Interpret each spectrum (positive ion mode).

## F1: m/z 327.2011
327.2003 100 C14H31O8+ precursor
133.0850 100 C6H13O3+ from *CCOCCOCCO
89.0584 83
177.1118 37 C8H17O4+ from *CCOCCOCCOCCO
239.1474 7 C10H23O6+ from *OCCOCCOCCOCCOCCO
283.1728 7 C12H27O7+ loss of C2H4O
134.0889 7
178.1175 6
311.0692 4
271.0898 4
ID: heptaethylene glycol, OCCOCCOCCOCCOCCOCCOCCO; C14H30O8, [M+H]+. No standard was run. A better scan would help confirm this. Confidence 0.92. Elutes at 2.3 min.
Candidates for C14H30O8 [M+H]+, with the chance of each: heptaethylene glycol, OCCOCCOCCOCCOCCOCCOCCO, p=92%; other, p=8%

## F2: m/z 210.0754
210.0751 100 C10H12NO4+ precursor
192.0650 53 C10H10NO3+ loss of H2O
136.0382 28 C7H6NO2+ loss of C3H6O2
193.0647 3
166.0844 2
ID: Likely 2-hydroxy-5-(propanoylamino)benzoic acid, CCC(=O)Nc1ccc(O)c(C(=O)O)c1 (C10H11NO4, [M+H]+). Likely class: Benzene and substituted derivatives. Confidence 0.75. Elutes at 2.5 min.
Candidates for C10H11NO4 [M+H]+, with the chance of each: 2-hydroxy-5-(propanoylamino)benzoic acid, CCC(=O)Nc1ccc(O)c(C(=O)O)c1, p=75%; 5-amino-2-hydroxy-3-propanoylbenzoic acid, CCC(=O)c1cc(N)cc(C(=O)O)c1O, p=5%; other, p=20%

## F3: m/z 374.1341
374.1335 100 C18H20N3O6+ precursor
315.1209 37
284.1020 31 C15H14N3O3+ loss of C3H6O3
300.0987 31
271.0968 25 C16H15O4+
103.0377 21
228.0771 15 C12H10N3O2+
309.1538 11
270.0864 10 C14H12N3O3+
269.0816 9 C16H13O4+
ID: Best ion formula, uncertain: C18H20N3O6+. This ion alone may not settle the call. Confidence 0.79. Elutes at 2.4 min.

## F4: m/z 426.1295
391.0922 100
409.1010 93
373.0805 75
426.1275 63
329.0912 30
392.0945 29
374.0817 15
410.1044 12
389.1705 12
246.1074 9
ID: Formula candidates: C21H20N3O7+ (score 0.83, explains 61%); C16H25N3NaO7S+ (score 0.08, explains 67%). Under C21H20N3O7+: fragments: 409.1010 C21H17N2O7+, 391.0922 C21H15N2O6+, 373.0805 C21H13N2O5+, 329.0912 C20H13N2O3+. Neutral losses: NH3 to 409.1010, H2O + NH3 to 391.0922. Elutes at 2.4 min.

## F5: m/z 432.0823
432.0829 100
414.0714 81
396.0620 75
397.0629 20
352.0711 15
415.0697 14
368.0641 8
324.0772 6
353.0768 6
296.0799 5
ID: Neutral losses: H2O to 414.0714, 2 H2O to 396.0620. Elutes at 2.5 min.

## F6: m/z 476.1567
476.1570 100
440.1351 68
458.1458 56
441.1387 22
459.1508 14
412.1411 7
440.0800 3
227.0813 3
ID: Neutral losses: H2O to 458.1458, 2 H2O to 440.1351, CH2O2 + H2O to 412.1411. Elutes at 2.4 min.

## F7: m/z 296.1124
238.0711 100 C11H12NO5+ loss of C3H6O
178.0490 76 C9H8NO3+
160.0390 70 C9H6NO2+
134.0578 32
296.1153 28 C14H18NO6+ precursor
239.0715 20
132.0441 16 C8H6NO+
196.0596 16 C9H10NO4+
161.0420 14
287.0976 10
ID: Ion C14H18NO6+, likely [M+H]+ of C14H17NO6; structure open. Confidence 0.84. Elutes at 2.5 min.

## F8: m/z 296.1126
238.0690 100 C11H12NO5+ loss of C3H6O
178.0483 89
160.0381 66 C9H6NO2+
134.0578 42
296.1137 33 C14H18NO6+ precursor
132.0440 30 C8H6NO+
100.0753 15 C5H10NO+
179.0545 11
144.0543 10
286.1059 8
ID: Ion C14H18NO6+, likely [M+H]+ of C14H17NO6; structure open. Confidence 0.80. Elutes at 2.5 min.

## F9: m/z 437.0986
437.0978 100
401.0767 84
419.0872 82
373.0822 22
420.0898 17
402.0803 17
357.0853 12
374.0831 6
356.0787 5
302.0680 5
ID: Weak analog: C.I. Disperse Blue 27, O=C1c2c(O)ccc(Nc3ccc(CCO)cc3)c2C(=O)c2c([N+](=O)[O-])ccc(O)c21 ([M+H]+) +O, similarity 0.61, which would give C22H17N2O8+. Neutral losses: H2O to 419.0872, 2 H2O to 401.0767, CH2O2 + H2O to 373.0822. Elutes at 2.5 min.

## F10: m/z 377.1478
377.1438 100 C17H21N4O6+ precursor
243.0854 38 C11H15O6+
172.0858 13 C10H10N3+
244.0928 10 C9H14N3O5+
216.0747 7 C8H12N2O5+•
198.0620 7 C8H10N2O4+•
291.1107 5 C15H17NO5+•
244.0708 4 C12H10N3O3+
200.0803 4 C11H10N3O+
359.1298 4
ID: Tentatively Riboflavin, Cc1cc2nc3c(=O)[nH]c(=O)nc-3n(CC(O)C(O)C(O)CO)c2cc1C (C17H20N4O6, [M+H]+). A better scan would help confirm this. Confidence 0.65. Elutes at 2.4 min.
Candidates for C17H20N4O6 [M+H]+, with the chance of each: Riboflavin, Cc1cc2nc3c(=O)[nH]c(=O)nc-3n(CC(O)C(O)C(O)CO)c2cc1C, p=65%; Cc1cc2nc(-c3nnco3)c(=O)n(CC(O)C(O)C(O)CO)c2cc1C, p=9%; Cc1cc2nc3[nH]c(=O)n(CC(O)C(O)C(O)CO)c(=O)c3nc2cc1C, p=5%; Cc1cccc2c1nc1c(=O)n(C)c(=O)nc-1n2CC(O)C(O)C(O)CO, p=4%; other, p=17%

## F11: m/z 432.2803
415.2529 100 C18H39O10+ loss of NH3
432.2806 42 C18H42NO10+ precursor
133.0842 37
89.0591 34 C4H9O2+ from *CCOCCO
177.1114 20 C8H17O4+ from *CCOCCOCCOCCO
416.2557 18
221.1377 6 C10H21O5+ from *CCOCCOCCOCCOCCO
ID: Likely Nonaethylene glycol, OCCOCCOCCOCCOCCOCCOCCOCCOCCO (C18H38O10, [M+NH4]+). Likely class: Organooxygen compounds. Confidence 0.87. Elutes at 2.6 min.
Candidates for C18H38O10 [M+NH4]+, with the chance of each: Nonaethylene glycol, OCCOCCOCCOCCOCCOCCOCCOCCOCCO, p=87%; other, p=13%

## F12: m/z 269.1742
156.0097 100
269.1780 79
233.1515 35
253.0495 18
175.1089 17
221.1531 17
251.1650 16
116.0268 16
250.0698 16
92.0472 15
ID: Neutral losses: 2 H2O to 233.1515. Elutes at 2.4 min.

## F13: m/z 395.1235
377.1133 100 C21H17N2O5+ loss of H2O
395.1223 99 C21H19N2O6+ precursor
378.1189 25
349.1176 18 C20H17N2O4+ loss of CH2O2
333.1227 10 C20H17N2O3+ loss of CH2O3
305.1286 5 C19H17N2O2+ loss of C2H2O4
393.2072 5
ID: Best ion formula, uncertain: C21H19N2O6+. Confidence 0.80. Elutes at 2.6 min.

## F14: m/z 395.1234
395.1217 100 C21H19N2O6+ precursor
377.1128 97 C21H17N2O5+ loss of H2O
378.1143 26
349.1176 12 C20H17N2O4+ loss of CH2O2
333.1223 8 C20H17N2O3+ loss of CH2O3
393.2161 6
223.0587 5 C11H11O5+
235.0853 4 C15H11N2O+
ID: Best ion formula, uncertain: C21H19N2O6+. Confidence 0.80. Elutes at 2.6 min.

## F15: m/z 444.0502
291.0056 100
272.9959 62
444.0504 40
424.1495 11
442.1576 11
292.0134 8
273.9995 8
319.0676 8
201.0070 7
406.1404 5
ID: Formula candidates: C18H19ClNO8S+ (score 0.20, explains 69%); C19H14N3O8S+ (score 0.09, explains 69%). Elutes at 2.5 min.

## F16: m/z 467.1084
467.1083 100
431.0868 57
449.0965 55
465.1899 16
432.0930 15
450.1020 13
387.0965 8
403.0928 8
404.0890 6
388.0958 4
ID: Formula candidates: C23H19N2O9+ (score 0.26, explains 78%). Neutral losses: H2O to 449.0965, 2 H2O to 431.0868, CH2O2 + H2O to 403.0928. Elutes at 2.6 min.

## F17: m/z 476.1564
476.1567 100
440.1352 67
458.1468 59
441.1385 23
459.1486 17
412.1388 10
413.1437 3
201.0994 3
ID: Neutral losses: H2O to 458.1468, 2 H2O to 440.1352, CH2O2 + H2O to 412.1388. Elutes at 2.4 min.

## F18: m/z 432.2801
415.2531 100 C18H39O10+ loss of NH3
432.2800 39 C18H42NO10+ precursor
133.0849 28 C6H13O3+ from *CCOCCOCCO
89.0583 23
416.2571 17
177.1111 17 C8H17O4+ from *CCOCCOCCOCCO
221.1367 6 C10H21O5+ from *CCOCCOCCOCCOCCO
ID: Likely Nonaethylene glycol, OCCOCCOCCOCCOCCOCCOCCOCCOCCO (C18H38O10, [M+NH4]+). Confidence 0.87. Elutes at 2.6 min.
Candidates for C18H38O10 [M+NH4]+, with the chance of each: Nonaethylene glycol, OCCOCCOCCOCCOCCOCCOCCOCCOCCO, p=87%; other, p=13%

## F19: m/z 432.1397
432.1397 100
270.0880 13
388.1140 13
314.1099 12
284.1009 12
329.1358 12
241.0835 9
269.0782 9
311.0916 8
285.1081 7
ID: Formula candidates: C21H26N3O3S2+ (score 0.12, explains 100%). Neutral losses: C6H10O5 to 270.0880. Elutes at 2.4 min.

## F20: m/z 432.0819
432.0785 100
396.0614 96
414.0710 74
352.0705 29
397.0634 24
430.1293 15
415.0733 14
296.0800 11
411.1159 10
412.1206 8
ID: Formula candidates: C20H16F2N3O4S+ (score 0.25, explains 68%). Neutral losses: H2O to 414.0710, 2 H2O to 396.0614. Elutes at 2.5 min.

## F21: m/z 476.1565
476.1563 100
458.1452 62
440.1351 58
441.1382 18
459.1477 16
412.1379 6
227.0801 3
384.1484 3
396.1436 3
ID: Formula candidates: C27H21F3N3O2+ (score 0.27, explains 73%). Neutral losses: H2O to 458.1452, 2 H2O to 440.1351. Elutes at 2.4 min.

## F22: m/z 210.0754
210.0751 100 C10H12NO4+ precursor
192.0645 69 C10H10NO3+ loss of H2O
136.0383 49 C7H6NO2+ loss of C3H6O2
193.0683 6
166.0861 4 C9H12NO2+ loss of CO2
ID: Likely 2-hydroxy-5-(propanoylamino)benzoic acid, CCC(=O)Nc1ccc(O)c(C(=O)O)c1 (C10H11NO4, [M+H]+). Confidence 0.75. Elutes at 2.5 min.
Candidates for C10H11NO4 [M+H]+, with the chance of each: 2-hydroxy-5-(propanoylamino)benzoic acid, CCC(=O)Nc1ccc(O)c(C(=O)O)c1, p=75%; 5-amino-2-hydroxy-3-propanoylbenzoic acid, CCC(=O)c1cc(N)cc(C(=O)O)c1O, p=5%; other, p=20%

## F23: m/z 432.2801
415.2529 100 C18H39O10+ loss of NH3
432.2802 39 C18H42NO10+ precursor
133.0846 27 C6H13O3+ from *CCOCCOCCO
89.0582 24
416.2559 16
177.1111 14 C8H17O4+ from *CCOCCOCCOCCO
221.1373 5 C10H21O5+ from *CCOCCOCCOCCOCCO
ID: Likely Nonaethylene glycol, OCCOCCOCCOCCOCCOCCOCCOCCOCCO (C18H38O10, [M+NH4]+). Likely class: Organooxygen compounds. Confidence 0.87. Elutes at 2.6 min.
Candidates for C18H38O10 [M+NH4]+, with the chance of each: Nonaethylene glycol, OCCOCCOCCOCCOCCOCCOCCOCCOCCO, p=87%; other, p=13%

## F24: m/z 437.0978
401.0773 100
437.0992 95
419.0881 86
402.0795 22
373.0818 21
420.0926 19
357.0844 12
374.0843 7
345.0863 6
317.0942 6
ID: Formula candidates: C19H17F3N4O3P+ (score 0.10, explains 97%). Neutral losses: H2O to 419.0881, 2 H2O to 401.0773, CH2O2 + H2O to 373.0818. Elutes at 2.5 min.

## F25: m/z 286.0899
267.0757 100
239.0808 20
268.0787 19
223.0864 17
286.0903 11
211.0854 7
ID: Ion C15H13N2O4+, likely [M+H]+ of C15H12N2O4; structure open. The selected precursor is its M+1 isotope peak. Confidence 0.84. Elutes at 2.3 min.

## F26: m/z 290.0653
290.0632 100 C14H12NO6+ precursor
272.0549 83 C14H10NO5+ loss of H2O
244.0616 24
273.0573 14
216.0617 13
185.0481 11
229.0359 10 C12H7NO4+•
201.0425 8
173.0465 7
213.0391 6 C9H9O6+ loss of C5H3N
ID: Ion C14H12NO6+, likely [M+H]+ of C14H11NO6; structure open. Confidence 0.90. Elutes at 2.6 min.

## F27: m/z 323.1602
154.0860 100 C8H12NO2+
152.0702 36 C8H10NO2+
180.0634 36
323.1593 34 C16H23N2O5+ precursor
124.0732 29
198.0738 18
126.0898 17
305.1463 14
217.0679 11
243.0486 10
ID: Best ion formula, uncertain: C16H23N2O5+. A better scan would help confirm this. Confidence 0.79. Elutes at 2.6 min.

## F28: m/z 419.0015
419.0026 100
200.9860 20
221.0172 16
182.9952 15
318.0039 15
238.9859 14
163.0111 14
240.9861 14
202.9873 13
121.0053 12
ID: Best ion formula, uncertain: C12H19Cl3NaO8+. A better scan would help confirm this. Elutes at 2.4 min.

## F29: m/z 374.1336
374.1339 100 C18H20N3O6+ precursor
315.1193 35 C16H17N3O4+•
271.0928 34 C11H15N2O6+
300.1005 20 C17H16O5+•
284.1020 17 C15H14N3O3+ loss of C3H6O3
269.0831 14
359.1063 10
270.0861 9 C14H12N3O3+
228.0759 8 C12H10N3O2+
297.1155 8
ID: Best ion formula, uncertain: C18H20N3O6+. This ion alone may not settle the call. Confidence 0.57. Elutes at 2.4 min.

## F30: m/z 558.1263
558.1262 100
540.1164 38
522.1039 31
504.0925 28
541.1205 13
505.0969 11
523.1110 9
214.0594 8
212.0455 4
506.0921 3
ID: Formula candidates: C18H30N3O13P2+ (score 0.12, explains 89%). Neutral losses: H2O to 540.1164, 2 H2O to 522.1039, 3 H2O to 504.0925. Elutes at 2.4 min.

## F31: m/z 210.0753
210.0744 100 C10H12NO4+ precursor
192.0655 56 C10H10NO3+ loss of H2O
136.0390 48 C7H6NO2+ loss of C3H6O2
193.0672 10
108.0433 4 C6H6NO+
137.0435 3
ID: Likely 2-hydroxy-5-(propanoylamino)benzoic acid, CCC(=O)Nc1ccc(O)c(C(=O)O)c1 (C10H11NO4, [M+H]+). Confidence 0.77. Elutes at 2.5 min.
Candidates for C10H11NO4 [M+H]+, with the chance of each: 2-hydroxy-5-(propanoylamino)benzoic acid, CCC(=O)Nc1ccc(O)c(C(=O)O)c1, p=77%; other, p=23%

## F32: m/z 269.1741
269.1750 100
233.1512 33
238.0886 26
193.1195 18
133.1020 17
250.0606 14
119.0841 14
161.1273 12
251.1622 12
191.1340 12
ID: The ion is C15H25O4+. Elutes at 2.4 min.

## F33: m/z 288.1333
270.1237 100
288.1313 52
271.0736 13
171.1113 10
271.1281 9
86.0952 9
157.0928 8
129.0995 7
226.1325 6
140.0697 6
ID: Formula candidates: C15H18N3O3+ (score 0.37, explains 30%). Elutes at 2.3 min.

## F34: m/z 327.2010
327.2005 100 C14H31O8+ precursor
89.0583 89
133.0846 87 C6H13O3+
177.1115 44 C8H17O4+
283.1742 10 C12H27O7+ loss of C2H4O
221.1389 9 C10H21O5+
239.1476 5 C10H23O6+ loss of C4H8O2
293.0551 4
242.0922 4
ID: The ion is C14H31O8+. A better scan would help confirm this. Confidence 0.98. Elutes at 2.3 min.

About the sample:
Source: Homo sapiens
Instrument: maXis
Study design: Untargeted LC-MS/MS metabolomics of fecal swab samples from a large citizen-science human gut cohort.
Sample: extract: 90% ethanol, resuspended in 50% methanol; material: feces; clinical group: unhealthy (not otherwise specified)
Data set: AmericanGut3K dataset
Keywords: Fecal
MassIVE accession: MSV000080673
